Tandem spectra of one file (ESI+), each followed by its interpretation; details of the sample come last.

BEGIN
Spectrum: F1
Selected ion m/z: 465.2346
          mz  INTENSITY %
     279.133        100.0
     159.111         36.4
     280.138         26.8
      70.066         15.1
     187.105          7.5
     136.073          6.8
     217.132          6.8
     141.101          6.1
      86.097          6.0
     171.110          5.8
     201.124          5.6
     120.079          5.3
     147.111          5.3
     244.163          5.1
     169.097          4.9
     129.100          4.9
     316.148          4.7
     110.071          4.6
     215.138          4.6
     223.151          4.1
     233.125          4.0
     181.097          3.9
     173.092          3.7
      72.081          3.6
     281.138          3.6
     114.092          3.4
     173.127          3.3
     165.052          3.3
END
Ion C22H33N4O7+, likely [M+H]+ of C22H32N4O7; structure open. Retention 155 s.
Possible structures for C22H32N4O7 [M+H]+ (probability): CC(C)C(NC(=O)C(N)CO)C(=O)N1CCCC1C(=O)NC(Cc1ccc(O)cc1)C(=O)O (in silico) (9%) | CC(C)C(N)C(=O)NC(CO)C(=O)N1CCCC1C(=O)NC(Cc1ccc(O)cc1)C(=O)O (in silico) (3%) | CCCC(N)C(=O)NC(CO)C(=O)N1CCCC1C(=O)NC(Cc1ccc(O)cc1)C(=O)O (in silico) (3%) | not listed (85%)
Annotated peaks: 316.148: C13H22N3O6+ | 279.133: C14H19N2O4+ | 244.163: C11H22N3O3+ | 217.132: C13H17N2O+ | 215.138: C10H19N2O3+ | 187.105: C8H15N2O3+ | 159.111: C7H15N2O2+ | 147.111: C6H15N2O2+ | 141.101: C7H13N2O+ | 110.071: C5H8N3+ | 86.097: C5H12N+ | 70.066: C4H8N+

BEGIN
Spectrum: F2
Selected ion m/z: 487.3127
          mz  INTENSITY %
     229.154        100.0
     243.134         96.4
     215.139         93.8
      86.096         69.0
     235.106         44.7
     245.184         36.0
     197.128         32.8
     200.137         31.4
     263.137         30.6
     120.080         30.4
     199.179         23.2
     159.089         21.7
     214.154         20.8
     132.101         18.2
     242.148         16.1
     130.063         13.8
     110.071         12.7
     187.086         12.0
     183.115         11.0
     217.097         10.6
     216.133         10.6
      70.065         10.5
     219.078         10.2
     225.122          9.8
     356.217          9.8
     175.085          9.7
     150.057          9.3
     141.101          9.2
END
Ion C23H43N4O7+, likely [M+H]+ of C23H42N4O7; structure open. Retention 214 s.
Annotated peaks: 356.217: C17H30N3O5+ | 263.137: C14H19N2O3+ | 245.184: C12H25N2O3+ | 243.134: C14H17N3O+• | 242.148: C11H20N3O3+ | 235.106: C12H15N2O3+ | 229.154: C11H21N2O3+ | 225.122: C11H17N2O3+ | 219.078: C16H11O+ | 217.097: C12H13N2O2+ | 216.133: C9H18N3O3+ | 215.139: C10H19N2O3+ | 214.154: C10H20N3O2+ | 200.137: C9H18N3O2+ | 199.179: C11H23N2O+ | 197.128: C10H17N2O2+ | 187.086: C11H11N2O+ | 183.115: C14H15+ | 175.085: C10H11N2O+ | 141.101: C7H13N2O+ | 132.101: C6H14NO2+ | 110.071: C5H8N3+ | 86.096: C5H12N+ | 70.065: C4H8N+

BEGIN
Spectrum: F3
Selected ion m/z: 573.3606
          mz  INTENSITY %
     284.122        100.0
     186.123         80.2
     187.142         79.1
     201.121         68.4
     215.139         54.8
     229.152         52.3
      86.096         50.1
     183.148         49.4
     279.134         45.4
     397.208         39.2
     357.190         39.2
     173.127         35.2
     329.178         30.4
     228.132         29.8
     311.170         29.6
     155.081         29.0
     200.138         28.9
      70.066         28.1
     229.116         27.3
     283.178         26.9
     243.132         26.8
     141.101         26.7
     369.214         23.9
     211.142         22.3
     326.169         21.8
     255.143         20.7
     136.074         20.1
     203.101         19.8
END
By mass alone: 86.096 C5H12N+, 70.066 C4H8N+. Often a marker: 86.096 (leucine or isoleucine immonium), 70.066 (proline immonium); isomers are possible. Formula: undetermined. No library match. Retention 217 s.

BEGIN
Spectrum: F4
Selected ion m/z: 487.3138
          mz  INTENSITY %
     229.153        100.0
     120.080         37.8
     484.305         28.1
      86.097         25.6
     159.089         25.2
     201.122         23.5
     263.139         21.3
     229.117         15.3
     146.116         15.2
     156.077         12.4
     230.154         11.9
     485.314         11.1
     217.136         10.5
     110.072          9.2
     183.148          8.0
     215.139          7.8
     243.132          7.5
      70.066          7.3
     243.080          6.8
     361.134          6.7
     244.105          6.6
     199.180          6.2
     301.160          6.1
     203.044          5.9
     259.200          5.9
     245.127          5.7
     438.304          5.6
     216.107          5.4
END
By mass alone: 86.097 C5H12N+. Often a marker: 86.097 (leucine or isoleucine immonium); isomers are possible. Formula: undetermined. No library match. Retention 237 s.

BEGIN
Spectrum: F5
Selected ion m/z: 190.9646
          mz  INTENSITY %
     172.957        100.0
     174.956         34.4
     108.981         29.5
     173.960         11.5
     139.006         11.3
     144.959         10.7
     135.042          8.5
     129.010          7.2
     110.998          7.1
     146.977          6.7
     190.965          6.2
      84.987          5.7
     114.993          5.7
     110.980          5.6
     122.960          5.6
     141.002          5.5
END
Ion formula probably C7H5Cl2O2+. The call may need more than this one scan. Retention 268 s.

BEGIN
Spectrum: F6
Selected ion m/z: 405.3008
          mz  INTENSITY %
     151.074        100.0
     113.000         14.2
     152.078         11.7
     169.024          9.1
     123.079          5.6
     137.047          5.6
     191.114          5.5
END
Ion C25H41O4+, likely [M+H]+ of C25H40O4; structure open. This scan alone may not settle the call. Retention 457 s.
Possible structures for C25H40O4 [M+H]+ (probability): 11'-Carboxy-gamma-chromanol, Cc1c(O)cc2c(c1C)OC(C)(CCCC(C)CCCC(C)CCC(=O)O)CC2 (33%) | not listed (67%)
Annotated peaks: 151.074: C9H11O2+ | 123.079: C8H11O+

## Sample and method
Source: Mus musculus
MS platform: impact
Preparation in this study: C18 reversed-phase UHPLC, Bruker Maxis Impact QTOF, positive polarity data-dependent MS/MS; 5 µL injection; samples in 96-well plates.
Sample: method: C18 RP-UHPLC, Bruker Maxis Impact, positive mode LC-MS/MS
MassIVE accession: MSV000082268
